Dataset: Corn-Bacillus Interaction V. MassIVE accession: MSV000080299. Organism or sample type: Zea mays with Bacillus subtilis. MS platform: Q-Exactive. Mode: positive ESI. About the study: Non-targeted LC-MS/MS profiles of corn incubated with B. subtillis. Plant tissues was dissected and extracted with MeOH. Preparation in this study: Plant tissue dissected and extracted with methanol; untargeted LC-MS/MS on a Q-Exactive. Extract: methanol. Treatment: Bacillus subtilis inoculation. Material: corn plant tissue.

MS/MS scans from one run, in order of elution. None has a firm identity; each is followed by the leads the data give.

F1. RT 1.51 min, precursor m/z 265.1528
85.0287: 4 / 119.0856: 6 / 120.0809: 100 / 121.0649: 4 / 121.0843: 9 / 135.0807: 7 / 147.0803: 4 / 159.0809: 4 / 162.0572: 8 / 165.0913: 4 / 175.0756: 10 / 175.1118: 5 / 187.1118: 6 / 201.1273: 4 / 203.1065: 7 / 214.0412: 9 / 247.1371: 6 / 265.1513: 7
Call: [M+H]+ of C14H20N2O3; probably Phenylalanylvaline, CC(C)C(NC(=O)C(N)Cc1ccccc1)C(=O)O or a near isomer. Likely class: Carboxylic acids and derivatives. A better scan would help confirm this.
Structure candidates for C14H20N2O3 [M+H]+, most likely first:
Phenylalanylvaline, CC(C)C(NC(=O)C(N)Cc1ccccc1)C(=O)O (0.73)
other (0.27)
Annotated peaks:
85.0287: C4H5O2+
119.0856: C9H11+
120.0809: C8H10N+
121.0649: C8H9O+
135.0807: C9H11O+
147.0803: C10H11O+
159.0809: C11H11O+
165.0913: C10H13O2+
175.0756: C11H11O2+ (loss of C3H10N2O)
175.1118: C12H15O+ (loss of C2H6N2O2)
187.1118: C13H15O+ (loss of CH6N2O2)
203.1065: C13H15O2+ (loss of CH6N2O)

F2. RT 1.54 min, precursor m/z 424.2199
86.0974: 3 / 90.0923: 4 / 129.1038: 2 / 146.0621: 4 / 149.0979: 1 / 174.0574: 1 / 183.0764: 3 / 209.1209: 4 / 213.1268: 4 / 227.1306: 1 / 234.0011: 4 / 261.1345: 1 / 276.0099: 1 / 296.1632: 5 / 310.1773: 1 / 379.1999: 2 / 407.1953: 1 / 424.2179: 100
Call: Losses from the precursor: NH3 to 407.1953, CH3NO to 379.1999. By mass alone: 90.0923 C4H12NO+, 86.0974 C5H12N+. Possible markers: 86.0974 (leucine or isoleucine immonium).

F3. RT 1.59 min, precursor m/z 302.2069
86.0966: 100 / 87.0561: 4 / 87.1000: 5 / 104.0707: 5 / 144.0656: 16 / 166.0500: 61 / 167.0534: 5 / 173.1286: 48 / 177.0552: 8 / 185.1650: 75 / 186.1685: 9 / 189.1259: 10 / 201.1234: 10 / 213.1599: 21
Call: Best ion formula, uncertain: C14H28N3O4+. The call may need more than this one scan.
Annotated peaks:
86.0966: C5H12N+
87.0561: C3H7N2O+
104.0707: C4H10NO2+
144.0656: C6H10NO3+
166.0500: C8H8NO3+
173.1286: C8H17N2O2+
185.1650: C10H21N2O+
189.1259: C11H15N3+•
201.1234: C9H17N2O3+
213.1599: C11H21N2O2+ (loss of C3H7NO2)

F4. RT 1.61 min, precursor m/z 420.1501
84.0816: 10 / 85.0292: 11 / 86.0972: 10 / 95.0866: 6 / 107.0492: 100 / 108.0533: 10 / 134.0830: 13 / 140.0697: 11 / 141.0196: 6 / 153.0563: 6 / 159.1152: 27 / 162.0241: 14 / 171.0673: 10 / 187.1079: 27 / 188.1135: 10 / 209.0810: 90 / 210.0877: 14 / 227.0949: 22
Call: The ion is C17H26NO11+. Likely class: Organooxygen compounds. A better scan would help confirm this.
Annotated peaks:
85.0292: C4H5O2+
95.0866: C7H11+
107.0492: C7H7O+
171.0673: C11H9NO+•
209.0810: C11H13O4+
210.0877: C11H14O4+•
227.0949: C14H13NO2+•

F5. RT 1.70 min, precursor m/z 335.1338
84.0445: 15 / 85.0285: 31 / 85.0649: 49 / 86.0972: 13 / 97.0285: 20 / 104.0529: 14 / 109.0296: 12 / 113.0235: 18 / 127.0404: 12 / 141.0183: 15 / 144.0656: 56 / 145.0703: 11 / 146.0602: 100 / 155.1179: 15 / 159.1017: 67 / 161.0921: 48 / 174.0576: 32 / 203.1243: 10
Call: Losses from the precursor: C6H8O6 to 159.1017. By mass alone: 144.0656 C6H10NO3+, 113.0235 C5H5O3+, 109.0296 C6H5O2+, 86.0972 C5H12N+, 85.0285 C4H5O2+, 84.0445 C4H6NO+.

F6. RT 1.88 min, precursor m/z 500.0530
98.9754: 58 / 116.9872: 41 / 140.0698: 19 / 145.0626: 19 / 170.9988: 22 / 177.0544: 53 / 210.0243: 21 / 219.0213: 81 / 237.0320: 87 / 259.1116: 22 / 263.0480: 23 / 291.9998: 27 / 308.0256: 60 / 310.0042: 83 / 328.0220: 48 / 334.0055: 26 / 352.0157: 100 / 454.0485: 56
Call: Probably not a sample metabolite as such: calcium adduct ion, CaC18H22NO11S+.

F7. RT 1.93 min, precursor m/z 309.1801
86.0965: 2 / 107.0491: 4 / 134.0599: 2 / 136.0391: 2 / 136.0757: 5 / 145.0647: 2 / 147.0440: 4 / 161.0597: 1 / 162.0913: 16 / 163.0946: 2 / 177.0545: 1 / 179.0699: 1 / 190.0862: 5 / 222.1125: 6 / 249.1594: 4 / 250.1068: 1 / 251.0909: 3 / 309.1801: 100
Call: Best ion formula, uncertain: C16H25N2O4+. A better scan would help confirm this.
Annotated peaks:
86.0965: C5H12N+
107.0491: C7H7O+
134.0599: C8H8NO+
136.0391: C7H6NO2+
136.0757: C8H10NO+
145.0647: C10H9O+
147.0440: C9H7O2+
161.0597: C10H9O2+
162.0913: C10H12NO+
177.0545: C10H9O3+
179.0699: C10H11O3+
190.0862: C11H12NO2+
222.1125: C12H16NO3+ (loss of C4H9NO)
249.1594: C14H21N2O2+ (loss of C2H4O2)
250.1068: C13H16NO4+ (loss of C3H9N)
309.1801: C16H25N2O4+ precursor

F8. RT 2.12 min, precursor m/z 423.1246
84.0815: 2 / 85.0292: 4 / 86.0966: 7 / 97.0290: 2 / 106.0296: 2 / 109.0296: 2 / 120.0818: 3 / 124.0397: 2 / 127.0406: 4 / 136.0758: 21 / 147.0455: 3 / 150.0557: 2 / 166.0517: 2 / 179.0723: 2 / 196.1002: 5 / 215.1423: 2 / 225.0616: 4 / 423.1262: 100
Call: Formula candidates: C15H23N2O12+ (88% of fragment height). By mass alone: 120.0818 C8H10N+, 109.0296 C6H5O2+, 97.0290 C5H5O2+, 86.0966 C5H12N+, 85.0292 C4H5O2+, 84.0815 C5H10N+. Possible markers: 120.0818 (phenylalanine immonium), 86.0966 (leucine or isoleucine immonium).
